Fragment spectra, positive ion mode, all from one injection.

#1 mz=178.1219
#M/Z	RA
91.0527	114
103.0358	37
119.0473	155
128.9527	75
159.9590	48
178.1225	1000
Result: Tentative composition C11H16NO+. This scan alone may not settle the call. Retention 2.0 min.

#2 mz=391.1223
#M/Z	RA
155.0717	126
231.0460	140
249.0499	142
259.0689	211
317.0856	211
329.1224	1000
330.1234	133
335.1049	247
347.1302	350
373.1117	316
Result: Tentative composition C15H18F3N4O5+. Retention 2.0 min.
Peak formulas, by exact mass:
- 373.1117 = C15H16F3N4O4+
- 347.1302 = C14H18F3N4O3+
- 329.1224 = C14H16F3N4O2+
- 259.0689 = C11H10F3N2O2+
- 249.0499 = C11H9N2O5+
Structure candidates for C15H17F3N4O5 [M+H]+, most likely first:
- 0.15 O=C(O)NC1CC(C(F)(F)F)CN(c2c([N+](=O)[O-])c[n+]([O-])c3c2CCC3)C1
- 0.85 not listed

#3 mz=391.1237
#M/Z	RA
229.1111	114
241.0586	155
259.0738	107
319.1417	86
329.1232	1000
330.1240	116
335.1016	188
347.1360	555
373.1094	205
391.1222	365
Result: Formula candidates: C20H18F3N2O3+ (score 0.26, explains 75%). Retention 2.0 min.

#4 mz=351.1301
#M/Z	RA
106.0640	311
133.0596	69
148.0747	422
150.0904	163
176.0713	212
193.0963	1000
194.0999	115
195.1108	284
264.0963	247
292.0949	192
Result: Formula candidates: C15H19N4O6+ (score 0.30, explains 93%). Retention 2.1 min.

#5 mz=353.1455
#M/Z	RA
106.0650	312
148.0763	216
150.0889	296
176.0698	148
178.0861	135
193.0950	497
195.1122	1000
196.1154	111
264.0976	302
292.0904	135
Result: Ion C15H21N4O6+, likely [M+H]+ of C15H20N4O6; structure open. Retention 2.1 min.
Peak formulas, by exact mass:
- 292.0904 = C13H14N3O5+
- 264.0976 = C12H14N3O4+
- 195.1122 = C10H15N2O2+
- 178.0861 = C10H12NO2+
- 176.0698 = C10H10NO2+
- 148.0763 = C9H10NO+
- 106.0650 = C7H8N+

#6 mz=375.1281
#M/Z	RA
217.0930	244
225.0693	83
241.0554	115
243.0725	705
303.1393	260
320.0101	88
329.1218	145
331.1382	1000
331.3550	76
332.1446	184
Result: Ion C15H20N4NaO6+, likely [M+Na]+ of C15H20N4O6; structure open. Another ion of the same compound would help confirm this. Retention 2.1 min.
Peak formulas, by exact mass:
- 331.1382 = C14H20N4NaO4+
- 329.1218 = C14H18N4NaO4+
- 241.0554 = C8H9N4O5+

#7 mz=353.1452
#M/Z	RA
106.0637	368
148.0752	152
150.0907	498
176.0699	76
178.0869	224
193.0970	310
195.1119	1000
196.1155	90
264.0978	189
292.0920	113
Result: Ion C15H21N4O6+, likely [M+H]+ of C15H20N4O6; structure open. Retention 2.1 min.
Peak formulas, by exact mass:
- 292.0920 = C13H14N3O5+
- 264.0978 = C12H14N3O4+
- 195.1119 = C10H15N2O2+
- 193.0970 = C10H13N2O2+
- 178.0869 = C10H12NO2+
- 176.0699 = C10H10NO2+
- 150.0907 = C9H12NO+
- 148.0752 = C9H10NO+

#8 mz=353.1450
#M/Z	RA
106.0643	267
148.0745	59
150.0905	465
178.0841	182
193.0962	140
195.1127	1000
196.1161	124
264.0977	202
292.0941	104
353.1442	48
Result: Ion C15H21N4O6+, likely [M+H]+ of C15H20N4O6; structure open. Retention 2.1 min.
Peak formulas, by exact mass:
- 353.1442 = precursor
- 264.0977 = C12H14N3O4+
- 195.1127 = C10H15N2O2+
- 193.0962 = C10H13N2O2+
- 150.0905 = C9H12NO+
- 148.0745 = C9H10NO+
- 106.0643 = C7H8N+

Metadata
Species: Homo sapiens
Acquired on: maXis
Study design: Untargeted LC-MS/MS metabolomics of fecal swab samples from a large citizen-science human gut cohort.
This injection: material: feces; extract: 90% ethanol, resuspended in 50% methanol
Study: AmericanGut3K dataset
